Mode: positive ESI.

{"SpectrumId": "F1", "Precursor": 300.2013, "PrecursorCharge": "1+", "masses": [45.034, 83.086, 87.043, 89.060, 115.016, 133.085, 134.976, 159.080, 195.119, 210.183], "heights": [823, 60, 74, 999, 108, 84, 60, 101, 79, 240], "ion": ["C2H5O+", "C6H11+", "C4H7O2+", "C4H9O2+ from *CCOCCO", "", "C6H13O3+ from *CCOCCOCCO", "", "C11H11O+", "", ""]}
Call: Likely Hexaethylene glycol, OCCOCCOCCOCCOCCOCCO (C12H26O7, [M+NH4]+). Confidence 0.87. Retention time: 8951 s.
Ranked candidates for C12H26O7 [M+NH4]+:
  Hexaethylene glycol, OCCOCCOCCOCCOCCOCCO 87%
  other 13%

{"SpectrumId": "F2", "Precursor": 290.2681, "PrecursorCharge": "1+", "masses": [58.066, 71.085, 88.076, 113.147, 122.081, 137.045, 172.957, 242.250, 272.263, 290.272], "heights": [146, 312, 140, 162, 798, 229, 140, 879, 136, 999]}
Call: By mass alone: 122.081 C4H12NO3+, 88.076 C4H10NO+, 71.085 C5H11+, 58.066 C3H8N+. No confident formula. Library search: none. Retention time: 8955 s.

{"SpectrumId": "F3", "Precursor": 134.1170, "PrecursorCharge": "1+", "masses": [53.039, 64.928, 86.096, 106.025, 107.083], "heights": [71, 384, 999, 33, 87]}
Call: By mass alone: 86.096 C5H12N+. No confident formula. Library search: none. Retention time: 8955 s.

{"SpectrumId": "F4", "Precursor": 118.1224, "PrecursorCharge": "1+", "masses": [44.050, 45.034, 46.065, 58.065, 59.073, 72.081, 74.096, 100.112, 118.123], "heights": [550, 187, 146, 761, 999, 456, 69, 277, 141], "ion": ["C2H6N+", "C2H5O+", "C2H8N+", "C3H8N+", "", "C4H10N+", "C4H12N+", "C6H14N+", "C6H16NO+ precursor"]}
Call: Likely N,N-Diethylethanolamine, CCN(CC)CCO (C6H15NO, [M+H]+). Confidence 0.80. Retention time: 8958 s.
Ranked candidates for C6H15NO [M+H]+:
  N,N-Diethylethanolamine, CCN(CC)CCO 80%
  other 20%

{"SpectrumId": "F5", "Precursor": 138.0910, "PrecursorCharge": "1+", "masses": [67.055, 77.039, 79.054, 80.062, 93.072, 94.066, 95.072, 121.088, 123.066, 138.091], "heights": [52, 55, 95, 57, 62, 114, 53, 459, 53, 999], "ion": ["", "C6H5+", "C6H7+", "", "", "C6H8N+", "", "C8H11N+•", "", "C8H12NO+ precursor"]}
Call: C8H12NO+; most likely C8H11NO as [M+H]+. No structure assigned. Confidence 0.71. Retention time: 8962 s.
Ranked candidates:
  2,4,6-Trimethylpyridine 1-oxide, Cc1cc(C)[n+]([O-])c(C)c1 as [M+H]+ 25%
  1-hydroxy-2,4,5-trimethylpyridin-1-ium, Cc1cc(C)[n+](O)cc1C as [M]+ 13%
  1-hydroxy-2,3,6-trimethylpyridin-1-ium, Cc1ccc(C)[n+](O)c1C as [M]+ 9%
  1-hydroxy-2,3,4-trimethylpyridin-1-ium, Cc1cc[n+](O)c(C)c1C as [M]+ 7%
  2,3,5-trimethyl-1-oxidopyridin-1-ium, Cc1cc(C)c(C)[n+]([O-])c1 as [M+H]+ 4%
  other 42%

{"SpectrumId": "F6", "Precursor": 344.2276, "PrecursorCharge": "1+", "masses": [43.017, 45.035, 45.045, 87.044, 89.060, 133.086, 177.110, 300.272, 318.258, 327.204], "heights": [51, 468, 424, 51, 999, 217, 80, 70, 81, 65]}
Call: By mass alone: 89.060 C4H9O2+, 87.044 C4H7O2+, 45.035 C2H5O+, 43.017 C2H3O+. No confident formula. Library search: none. Retention time: 8964 s.

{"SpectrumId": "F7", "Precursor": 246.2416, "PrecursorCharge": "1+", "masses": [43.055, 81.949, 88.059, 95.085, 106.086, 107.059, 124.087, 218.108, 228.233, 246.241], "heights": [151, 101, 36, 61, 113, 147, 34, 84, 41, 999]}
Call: Ion formula probably C14H32NO2+. Retention time: 8974 s.

{"SpectrumId": "F8", "Precursor": 228.1952, "PrecursorCharge": "1+", "masses": [67.053, 69.070, 79.054, 81.070, 83.086, 93.070, 95.083, 109.101, 110.103, 123.114], "heights": [586, 931, 310, 411, 378, 522, 999, 661, 591, 476], "ion": ["", "C5H9+", "C6H7+", "C6H9+", "C6H11+", "C7H9+", "", "C8H13+", "", ""]}
Call: Ion formula C13H26NO2+; adduct and structure open. Confidence 0.98. Retention time: 8974 s.

{"SpectrumId": "F9", "Precursor": 482.4042, "PrecursorCharge": "1+", "masses": [85.063, 89.060, 90.064, 99.116, 133.085, 177.112, 240.226, 283.172, 284.171, 311.145], "heights": [76, 638, 97, 106, 999, 94, 137, 621, 76, 110], "ion": ["", "", "", "C7H15+", "", "", "", "", "C11H26NO7+", ""]}
Call: Ion formula probably C25H56NO7+. The call may need more than this one scan. Confidence 0.52. Retention time: 8975 s.
Ranked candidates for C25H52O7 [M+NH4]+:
  CCCCCCCCCCCCCOCCOCCOCCOCCOCCOCCO 11%
  other 89%

{"SpectrumId": "F10", "Precursor": 300.2013, "PrecursorCharge": "1+", "masses": [45.034, 72.045, 89.060, 115.054, 133.086, 177.113, 210.181, 213.145, 227.206, 238.177], "heights": [842, 73, 999, 88, 303, 171, 230, 154, 60, 70], "ion": ["C2H5O+", "", "C4H9O2+ from *CCOCCO", "C9H7+", "C6H13O3+ from *CCOCCOCCO", "", "", "", "", ""]}
Call: Likely Hexaethylene glycol, OCCOCCOCCOCCOCCOCCO (C12H26O7, [M+NH4]+). Confidence 0.88. Retention time: 8985 s.
Ranked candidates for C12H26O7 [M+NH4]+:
  Hexaethylene glycol, OCCOCCOCCOCCOCCOCCO 88%
  other 12%

{"SpectrumId": "F11", "Precursor": 394.3513, "PrecursorCharge": "1+", "masses": [45.034, 89.060, 90.061, 97.066, 111.116, 123.079, 133.083, 195.121, 195.175, 272.727], "heights": [789, 999, 214, 206, 176, 119, 57, 215, 284, 145], "ion": ["C2H5O+", "", "", "C6H9O+", "C8H15+", "C8H11O+", "", "C8H19O5+", "C13H23O+", ""]}
Call: Ion formula probably C21H48NO5+. The call may need more than this one scan. Confidence 0.63. Retention time: 8985 s.

{"SpectrumId": "F12", "Precursor": 118.1224, "PrecursorCharge": "1+", "masses": [44.050, 45.034, 46.065, 55.937, 58.066, 59.073, 72.081, 74.097, 100.113, 118.122], "heights": [560, 285, 46, 30, 608, 999, 478, 258, 448, 106], "ion": ["C2H6N+", "C2H5O+", "C2H8N+", "", "C3H8N+", "", "C4H10N+", "C4H12N+", "C6H14N+", "C6H16NO+ precursor"]}
Call: Likely N,N-Diethylethanolamine, CCN(CC)CCO (C6H15NO, [M+H]+). Confidence 0.80. Retention time: 8988 s.
Ranked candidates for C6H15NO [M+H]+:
  N,N-Diethylethanolamine, CCN(CC)CCO 80%
  other 20%

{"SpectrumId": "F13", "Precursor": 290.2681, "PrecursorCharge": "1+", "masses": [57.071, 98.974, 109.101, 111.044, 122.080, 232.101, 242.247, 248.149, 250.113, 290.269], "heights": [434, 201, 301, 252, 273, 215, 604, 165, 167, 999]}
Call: Ion formula probably C16H36NO3+. Retention time: 8990 s.

{"SpectrumId": "F14", "Precursor": 138.0910, "PrecursorCharge": "1+", "masses": [80.050, 91.053, 93.044, 93.068, 94.063, 95.072, 96.080, 120.083, 121.088, 138.091], "heights": [27, 16, 22, 52, 28, 111, 145, 39, 286, 999], "ion": ["C5H6N+", "", "", "", "", "", "C6H10N+", "", "C8H11N+•", "C8H12NO+ precursor"]}
Call: C8H12NO+; most likely C8H11NO as [M+H]+. No structure assigned. Confidence 0.73. Retention time: 8995 s.
Ranked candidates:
  2,4,6-Trimethylpyridine 1-oxide, Cc1cc(C)[n+]([O-])c(C)c1 as [M+H]+ 25%
  1-hydroxy-2,4,5-trimethylpyridin-1-ium, Cc1cc(C)[n+](O)cc1C as [M]+ 13%
  1-hydroxy-2,3,6-trimethylpyridin-1-ium, Cc1ccc(C)[n+](O)c1C as [M]+ 9%
  1-hydroxy-2,3,4-trimethylpyridin-1-ium, Cc1cc[n+](O)c(C)c1C as [M]+ 7%
  2,3,5-trimethyl-1-oxidopyridin-1-ium, Cc1cc(C)c(C)[n+]([O-])c1 as [M+H]+ 4%
  other 42%

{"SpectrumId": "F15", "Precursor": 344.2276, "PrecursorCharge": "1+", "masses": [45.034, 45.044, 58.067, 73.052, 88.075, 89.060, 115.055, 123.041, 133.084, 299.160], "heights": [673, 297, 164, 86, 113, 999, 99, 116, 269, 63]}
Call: By mass alone: 115.055 C9H7+, 89.060 C4H9O2+, 88.075 C4H10NO+, 45.034 C2H5O+. No confident formula. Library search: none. Retention time: 8997 s.

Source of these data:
Sample origin: Homo sapiens
MS platform: 6545 Q-TOF LC/MS
Study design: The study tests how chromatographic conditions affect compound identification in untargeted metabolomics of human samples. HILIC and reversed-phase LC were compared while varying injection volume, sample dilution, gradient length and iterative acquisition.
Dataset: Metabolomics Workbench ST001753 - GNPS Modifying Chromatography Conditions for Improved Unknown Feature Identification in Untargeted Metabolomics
